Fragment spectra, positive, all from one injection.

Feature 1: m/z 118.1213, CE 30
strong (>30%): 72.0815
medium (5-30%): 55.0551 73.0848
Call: Best ion formula, uncertain: C6H16NO+. The spectrum may be mixed. Retention time: 6.7 min.
Peak assignments: 55.0551 C4H7+; 72.0815 C4H10N+

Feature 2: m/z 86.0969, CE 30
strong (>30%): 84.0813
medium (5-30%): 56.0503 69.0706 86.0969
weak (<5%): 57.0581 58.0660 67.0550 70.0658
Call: Best ion formula, uncertain: C5H12N+. This scan alone may not settle the call. Retention time: 6.9 min.

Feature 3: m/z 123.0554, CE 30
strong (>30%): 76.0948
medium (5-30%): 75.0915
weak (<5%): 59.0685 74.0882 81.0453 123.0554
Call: The ion is C6H7N2O+. This scan alone may not settle the call. Much of the strong signal is not assigned to this ion. The spectrum may be mixed. Retention time: 6.7 min.

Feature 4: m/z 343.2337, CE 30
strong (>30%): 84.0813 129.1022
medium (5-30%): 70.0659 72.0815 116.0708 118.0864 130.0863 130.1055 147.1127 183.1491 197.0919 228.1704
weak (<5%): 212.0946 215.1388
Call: Tentatively Lys-Val-Pro, CC(C)C(NC(=O)C(N)CCCCN)C(=O)N1CCCC1C(=O)O or a related isomer (C16H30N4O4, [M+H]+). Retention time: 6.8 min.
Chance of each structure for C16H30N4O4 [M+H]+: Lys-Val-Pro, CC(C)C(NC(=O)C(N)CCCCN)C(=O)N1CCCC1C(=O)O, p=0.67; not listed, p=0.33
Peak assignments: 70.0659 C4H8N+; 72.0815 C4H10N+; 84.0813 C5H10N+; 116.0708 C5H10NO2+; 118.0864 C5H12NO2+; 129.1022 C6H13N2O+; 130.0863 C6H12NO2+; 147.1127 C6H15N2O2+; 183.1491 C10H19N2O+; 197.0919 C9H13N2O3+; 215.1388 C10H19N2O3+; 228.1704 C11H22N3O2+

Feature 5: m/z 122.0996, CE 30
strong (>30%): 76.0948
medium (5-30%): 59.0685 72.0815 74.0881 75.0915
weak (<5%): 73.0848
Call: Mass differences fit CH2O2 to 76.0948. Formula: undetermined. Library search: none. Retention time: 6.9 min.

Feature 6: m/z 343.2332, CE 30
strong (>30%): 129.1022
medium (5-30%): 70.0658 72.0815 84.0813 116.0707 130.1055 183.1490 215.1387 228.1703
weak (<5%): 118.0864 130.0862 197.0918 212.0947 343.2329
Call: Tentatively Lys-Val-Pro, CC(C)C(NC(=O)C(N)CCCCN)C(=O)N1CCCC1C(=O)O or a related isomer (C16H30N4O4, [M+H]+). Class: Carboxylic acids and derivatives. Retention time: 7.0 min.
Chance of each structure for C16H30N4O4 [M+H]+: Lys-Val-Pro, CC(C)C(NC(=O)C(N)CCCCN)C(=O)N1CCCC1C(=O)O, p=0.68; not listed, p=0.32
Peak assignments: 70.0658 C4H8N+; 72.0815 C4H10N+; 84.0813 C5H10N+; 116.0707 C5H10NO2+; 129.1022 C6H13N2O+; 183.1490 C10H19N2O+; 215.1387 C10H19N2O3+; 228.1703 C11H22N3O2+; 343.2329 precursor

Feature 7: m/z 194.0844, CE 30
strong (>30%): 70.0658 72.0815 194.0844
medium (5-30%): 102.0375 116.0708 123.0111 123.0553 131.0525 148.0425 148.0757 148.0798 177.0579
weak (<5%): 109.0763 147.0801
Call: Ion C7H16NO3S+, likely [M+H]+ of C7H15NO3S; structure open. Retention time: 6.8 min.
Peak assignments: 70.0658 C4H8N+; 72.0815 C4H10N+; 102.0375 C4H8NS+; 116.0708 C5H10NO2+; 123.0111 C3H7O3S+; 131.0525 C6H11OS+; 148.0425 C5H10NO2S+; 148.0798 C6H14NOS+; 177.0579 C7H13O3S+; 194.0844 precursor

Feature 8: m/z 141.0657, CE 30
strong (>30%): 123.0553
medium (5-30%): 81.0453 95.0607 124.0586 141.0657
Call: Tentatively imidazole propionate, O=C(O)CCc1c[nH]cn1 (C6H8N2O2, [M+H]+). Retention time: 6.8 min.
Chance of each structure for C6H8N2O2 [M+H]+: imidazole propionate, O=C(O)CCc1c[nH]cn1, p=0.53; 2-(1,2-dihydropyrazin-2-yl)acetic acid, O=C(O)CC1C=NC=CN1, p=0.05; not listed, p=0.42
Peak assignments: 81.0453 C4H5N2+; 95.0607 C5H7N2+; 123.0553 C6H7N2O+; 141.0657 precursor

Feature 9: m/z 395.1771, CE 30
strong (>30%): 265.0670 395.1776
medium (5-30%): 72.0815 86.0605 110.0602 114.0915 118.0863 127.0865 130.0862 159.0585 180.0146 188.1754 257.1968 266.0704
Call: Low-mass fragments fit 118.0863 C5H12NO2+, 86.0605 C4H8NO+, 72.0815 C4H10N+. Formula candidates: C15H31N4O4S2+ (score 0.11, explains 96%). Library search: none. Retention time: 7.0 min.

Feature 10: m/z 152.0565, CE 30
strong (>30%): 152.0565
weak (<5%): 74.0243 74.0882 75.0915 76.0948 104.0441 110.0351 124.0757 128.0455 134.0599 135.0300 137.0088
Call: The ion is C5H6N5O+. Retention time: 7.0 min.

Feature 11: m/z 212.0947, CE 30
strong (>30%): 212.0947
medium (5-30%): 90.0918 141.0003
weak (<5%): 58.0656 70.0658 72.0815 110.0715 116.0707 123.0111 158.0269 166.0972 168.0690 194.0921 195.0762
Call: Best ion formula, uncertain: C7H18NO4S+. Retention time: 6.8 min.
Chance of each structure for C7H17NO4S [M+H]+: C[N+](C)(CCO)CCCS(=O)(=O)[O-], p=0.27; CCN(CCO)CCCS(=O)(=O)O (in silico), p=0.03; not listed, p=0.70
Peak assignments: 58.0656 C3H8N+; 70.0658 C4H8N+; 72.0815 C4H10N+; 90.0918 C4H12NO+; 116.0707 C5H10NO2+; 123.0111 C3H7O3S+; 168.0690 C5H14NO3S+; 212.0947 precursor

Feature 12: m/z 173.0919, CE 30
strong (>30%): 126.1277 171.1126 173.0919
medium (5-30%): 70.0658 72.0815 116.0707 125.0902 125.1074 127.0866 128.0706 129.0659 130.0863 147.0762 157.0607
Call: Ion C7H13N2O3+, likely [M+H]+ of C7H12N2O3; structure open. Retention time: 6.8 min.

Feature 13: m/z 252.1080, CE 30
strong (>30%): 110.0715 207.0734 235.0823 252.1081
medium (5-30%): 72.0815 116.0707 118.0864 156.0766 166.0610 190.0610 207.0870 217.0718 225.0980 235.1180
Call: Best ion formula, uncertain: C10H14N5O3+. Retention time: 6.8 min.
Chance of each structure for C10H15N5O4 [M+H-H2O]+: Asparaginyl-Histidine, NC(=O)CC(N)C(=O)NC(Cc1c[nH]cn1)C(=O)O, p=0.07; NNC(=O)CCC(=O)NC(Cc1cnc[nH]1)C(=O)O (in silico), p=0.05; not listed, p=0.88
Peak assignments: 72.0815 C4H10N+; 110.0715 C5H8N3+; 116.0707 C5H10NO2+; 156.0766 C6H10N3O2+; 166.0610 C7H8N3O2+; 190.0610 C9H8N3O2+; 207.0870 C9H11N4O2+; 217.0718 C10H9N4O2+; 225.0980 C9H13N4O3+; 235.0823 C10H11N4O3+; 252.1081 precursor

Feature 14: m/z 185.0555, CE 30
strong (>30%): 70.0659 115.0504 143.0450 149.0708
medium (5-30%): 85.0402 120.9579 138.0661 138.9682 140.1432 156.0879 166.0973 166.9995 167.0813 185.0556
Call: Best ion formula, uncertain: C7H9N2O4+. Retention time: 6.8 min.
Peak assignments: 70.0659 C4H8N+; 85.0402 C3H5N2O+; 115.0504 C4H7N2O2+; 143.0450 C5H7N2O3+; 185.0556 precursor

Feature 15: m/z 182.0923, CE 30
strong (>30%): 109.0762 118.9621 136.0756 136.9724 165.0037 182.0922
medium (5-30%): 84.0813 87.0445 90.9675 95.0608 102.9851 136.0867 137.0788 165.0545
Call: Ion C8H12N3O2+, likely [M+H]+ of C8H11N3O2; structure open. The spectrum may be mixed. Retention time: 6.9 min.

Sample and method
Source: Mus musculus gut microbiota
MS platform: Thermo Q Exactive Orbitrap
Study design: Fecal microbiota from mice were cultured anaerobically with 13C-labelled inulin or 13C-cellulose to trace fiber-derived metabolites. The design pairs each mouse sample across the two fibers, and the culture medium was analysed by stable isotope-resolved metabolomics.
Method: HILIC positive mode
Material: culture medium of fecal microbiota
Dose: 4 g/L
Time: 24 h
Treatment: 13C-cellulose
Title: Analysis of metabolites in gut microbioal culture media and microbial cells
